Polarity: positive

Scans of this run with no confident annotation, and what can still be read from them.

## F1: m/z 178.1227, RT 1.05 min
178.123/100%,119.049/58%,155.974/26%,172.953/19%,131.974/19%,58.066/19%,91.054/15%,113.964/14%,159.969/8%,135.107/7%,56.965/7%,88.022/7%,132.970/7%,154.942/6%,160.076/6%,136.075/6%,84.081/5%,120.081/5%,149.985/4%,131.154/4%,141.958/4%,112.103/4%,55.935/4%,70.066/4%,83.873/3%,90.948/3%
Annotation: Assigned ions: 119.049 C8H7O+, 58.066 C3H8N+. The ion is C11H16NO+.

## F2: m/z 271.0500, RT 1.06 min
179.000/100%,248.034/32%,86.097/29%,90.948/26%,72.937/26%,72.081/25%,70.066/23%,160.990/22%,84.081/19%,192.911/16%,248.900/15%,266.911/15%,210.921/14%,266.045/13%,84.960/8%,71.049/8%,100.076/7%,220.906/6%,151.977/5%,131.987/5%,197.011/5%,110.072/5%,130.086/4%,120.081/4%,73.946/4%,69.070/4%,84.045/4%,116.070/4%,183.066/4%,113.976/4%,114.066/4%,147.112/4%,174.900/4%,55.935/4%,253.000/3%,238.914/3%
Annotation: Likely iron adduct ion: FeC7H20N2O3Cl+.

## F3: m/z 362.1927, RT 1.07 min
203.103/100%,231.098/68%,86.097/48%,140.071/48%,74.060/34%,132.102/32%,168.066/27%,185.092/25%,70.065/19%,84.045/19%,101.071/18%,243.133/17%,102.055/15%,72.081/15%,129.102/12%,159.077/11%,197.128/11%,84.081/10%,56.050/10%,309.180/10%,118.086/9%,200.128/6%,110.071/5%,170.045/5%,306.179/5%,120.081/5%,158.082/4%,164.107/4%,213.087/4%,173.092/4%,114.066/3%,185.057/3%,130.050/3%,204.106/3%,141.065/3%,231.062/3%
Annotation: Assigned ions: 231.098 C9H15N2O5+, 203.103 C8H15N2O4+. [M+H]+ of C15H27N3O7; a weak lead is Thr-Glu-Ile, CCC(C)C(NC(=O)C(CCC(=O)O)NC(=O)C(N)C(C)O)C(=O)O or something close to it. Class: Polypeptides.
Structure candidates for C15H27N3O7 [M+H]+, most likely first: Thr-Glu-Leu, CC(C)CC(NC(=O)C(CCC(=O)O)NC(=O)C(N)C(C)O)C(=O)O: 0.25; Thr-Glu-Ile, CCC(C)C(NC(=O)C(CCC(=O)O)NC(=O)C(N)C(C)O)C(=O)O: 0.09; something else: 0.66

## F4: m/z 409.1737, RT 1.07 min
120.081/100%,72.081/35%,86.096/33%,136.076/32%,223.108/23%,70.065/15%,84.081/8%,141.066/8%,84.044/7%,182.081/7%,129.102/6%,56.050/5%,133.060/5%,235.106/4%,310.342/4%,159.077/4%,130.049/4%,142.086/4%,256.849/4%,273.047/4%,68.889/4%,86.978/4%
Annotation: Assigned ions: 120.081 C8H10N+, 72.081 C4H10N+. Ion C18H25N4O7+, likely [M+H]+ of C18H24N4O7; structure open.

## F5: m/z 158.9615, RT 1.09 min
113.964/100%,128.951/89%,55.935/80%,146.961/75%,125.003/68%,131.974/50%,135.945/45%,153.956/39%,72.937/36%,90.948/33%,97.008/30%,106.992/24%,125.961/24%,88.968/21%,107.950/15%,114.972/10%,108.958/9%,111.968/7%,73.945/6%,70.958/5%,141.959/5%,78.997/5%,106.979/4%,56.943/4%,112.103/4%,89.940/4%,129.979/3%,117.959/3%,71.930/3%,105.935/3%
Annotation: Likely inorganic or metal-containing ion.

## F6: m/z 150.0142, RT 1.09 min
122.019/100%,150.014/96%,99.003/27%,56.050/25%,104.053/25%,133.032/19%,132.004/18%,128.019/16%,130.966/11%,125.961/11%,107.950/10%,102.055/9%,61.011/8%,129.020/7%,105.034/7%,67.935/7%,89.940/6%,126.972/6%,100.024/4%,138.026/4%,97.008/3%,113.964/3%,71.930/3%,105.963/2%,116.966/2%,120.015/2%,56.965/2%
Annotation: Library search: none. Formula: undetermined. Precursor loses H2O to 132.004, CO to 122.019.

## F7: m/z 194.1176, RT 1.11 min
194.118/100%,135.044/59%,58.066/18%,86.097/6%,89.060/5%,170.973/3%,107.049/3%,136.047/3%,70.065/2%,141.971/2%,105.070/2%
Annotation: Assigned ions: 135.044 C8H7O2+, 86.097 C5H12N+, 58.066 C3H8N+. Tentatively (4-carboxyphenyl)methyl-trimethylazanium, C[N+](C)(C)Cc1ccc(C(=O)O)cc1 (C11H16NO2, [M]+).
Structure candidates for C11H16NO2 [M]+, most likely first: (4-carboxyphenyl)methyl-trimethylazanium, C[N+](C)(C)Cc1ccc(C(=O)O)cc1: 0.56; (3-carboxyphenyl)methyl-trimethylazanium, C[N+](C)(C)Cc1cccc(C(=O)O)c1: 0.06; something else: 0.38

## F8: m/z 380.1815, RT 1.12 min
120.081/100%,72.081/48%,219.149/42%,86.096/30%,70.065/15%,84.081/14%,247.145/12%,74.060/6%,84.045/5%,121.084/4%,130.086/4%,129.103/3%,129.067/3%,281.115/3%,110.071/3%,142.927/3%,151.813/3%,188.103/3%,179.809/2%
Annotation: Fragment formulas: 219.149 C13H19N2O+, 120.081 C8H10N+, 86.096 C5H12N+, 84.081 C5H10N+, 72.081 C4H10N+, 70.065 C4H8N+. [M+H]+ of C18H25N3O6; a weak lead is Val-Phe-Asp, CC(C)C(N)C(=O)NC(Cc1ccccc1)C(=O)NC(CC(=O)O)C(=O)O or something close to it. Class: Polypeptides.
Structure candidates for C18H25N3O6 [M+H]+, most likely first: Val-Phe-Asp, CC(C)C(N)C(=O)NC(Cc1ccccc1)C(=O)NC(CC(=O)O)C(=O)O: 0.63; something else: 0.37

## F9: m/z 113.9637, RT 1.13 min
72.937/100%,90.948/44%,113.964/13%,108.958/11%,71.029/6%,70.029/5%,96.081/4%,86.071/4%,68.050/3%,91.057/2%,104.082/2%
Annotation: Likely iron adduct ion: FeC2H4NO+.

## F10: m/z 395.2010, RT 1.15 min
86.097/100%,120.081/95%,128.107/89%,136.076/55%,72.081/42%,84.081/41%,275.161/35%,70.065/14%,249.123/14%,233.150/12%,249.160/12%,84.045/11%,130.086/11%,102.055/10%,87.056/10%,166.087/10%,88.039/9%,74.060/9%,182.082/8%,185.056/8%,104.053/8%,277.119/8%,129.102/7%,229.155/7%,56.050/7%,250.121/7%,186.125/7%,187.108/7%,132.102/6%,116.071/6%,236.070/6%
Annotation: Ion formula probably C19H28N3O6+. The selected precursor is its M+1 isotope peak.

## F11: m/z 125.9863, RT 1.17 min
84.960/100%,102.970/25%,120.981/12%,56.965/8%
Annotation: Likely calcium adduct ion: CaC3H4NO2+.

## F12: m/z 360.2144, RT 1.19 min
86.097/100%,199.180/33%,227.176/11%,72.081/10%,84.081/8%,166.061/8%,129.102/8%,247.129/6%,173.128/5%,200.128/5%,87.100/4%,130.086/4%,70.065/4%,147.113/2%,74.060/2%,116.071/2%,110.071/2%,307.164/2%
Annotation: Fragments: 227.176 C12H23N2O2+, 199.180 C11H23N2O+, 86.097 C5H12N+. [M+H]+ of C16H29N3O6; a weak lead is Leu-Leu-Asp, CC(C)CC(N)C(=O)NC(CC(C)C)C(=O)NC(CC(=O)O)C(=O)O or something close to it.
Structure candidates for C16H29N3O6 [M+H]+, most likely first: Leu-Leu-Asp, CC(C)CC(N)C(=O)NC(CC(C)C)C(=O)NC(CC(=O)O)C(=O)O: 0.30; Leu-Ile-Asp, CCC(C)C(NC(=O)C(N)CC(C)C)C(=O)NC(CC(=O)O)C(=O)O: 0.07; Ile-Leu-Asp, CCC(C)C(N)C(=O)NC(CC(C)C)C(=O)NC(CC(=O)O)C(=O)O: 0.05; Ile-Ile-Asp, CCC(C)C(N)C(=O)NC(C(=O)NC(CC(=O)O)C(=O)O)C(C)CC: 0.05; something else: 0.53

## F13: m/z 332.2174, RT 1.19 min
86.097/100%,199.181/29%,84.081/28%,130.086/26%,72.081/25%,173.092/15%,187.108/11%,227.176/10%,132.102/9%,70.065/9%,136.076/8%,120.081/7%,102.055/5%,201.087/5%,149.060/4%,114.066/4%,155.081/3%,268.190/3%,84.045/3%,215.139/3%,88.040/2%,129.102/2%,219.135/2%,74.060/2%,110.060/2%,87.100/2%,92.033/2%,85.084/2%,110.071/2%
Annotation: Fragments: 199.181 C11H23N2O+, 130.086 C6H12NO2+, 86.097 C5H12N+, 84.081 C5H10N+. [M+H]+ of C15H29N3O5; a weak lead is Leu-Ile-Ser, CCC(C)C(NC(=O)C(N)CC(C)C)C(=O)NC(CO)C(=O)O or something close to it.
Structure candidates for C15H29N3O5 [M+H]+, most likely first: Leu-Leu-Ser, CC(C)CC(N)C(=O)NC(CC(C)C)C(=O)NC(CO)C(=O)O: 0.15; Ile-Leu-Ser, CCC(C)C(N)C(=O)NC(CC(C)C)C(=O)NC(CO)C(=O)O: 0.07; Leu-Ile-Ser, CCC(C)C(NC(=O)C(N)CC(C)C)C(=O)NC(CO)C(=O)O: 0.06; something else: 0.72

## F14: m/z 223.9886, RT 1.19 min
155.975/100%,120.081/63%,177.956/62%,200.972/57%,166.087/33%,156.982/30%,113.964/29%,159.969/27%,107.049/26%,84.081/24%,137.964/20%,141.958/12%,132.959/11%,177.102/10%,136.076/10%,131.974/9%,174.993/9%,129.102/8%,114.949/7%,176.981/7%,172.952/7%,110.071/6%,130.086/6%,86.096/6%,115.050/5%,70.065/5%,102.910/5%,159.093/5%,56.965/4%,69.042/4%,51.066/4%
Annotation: Likely inorganic or metal-containing ion.

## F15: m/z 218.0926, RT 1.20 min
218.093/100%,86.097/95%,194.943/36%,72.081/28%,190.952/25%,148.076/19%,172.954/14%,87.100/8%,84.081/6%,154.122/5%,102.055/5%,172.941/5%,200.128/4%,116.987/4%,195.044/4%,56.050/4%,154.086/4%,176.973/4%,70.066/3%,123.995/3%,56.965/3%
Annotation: Fragment formulas: 148.076 C9H10NO+, 102.055 C4H8NO2+, 56.050 C3H6N+. Ion formula probably C11H12N3O2+.

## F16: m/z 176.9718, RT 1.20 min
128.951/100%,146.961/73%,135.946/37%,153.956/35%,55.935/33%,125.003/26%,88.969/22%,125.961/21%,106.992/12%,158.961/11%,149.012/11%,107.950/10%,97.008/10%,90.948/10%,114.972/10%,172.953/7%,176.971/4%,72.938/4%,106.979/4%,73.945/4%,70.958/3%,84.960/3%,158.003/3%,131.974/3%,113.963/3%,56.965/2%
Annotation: Likely inorganic or metal-containing ion.
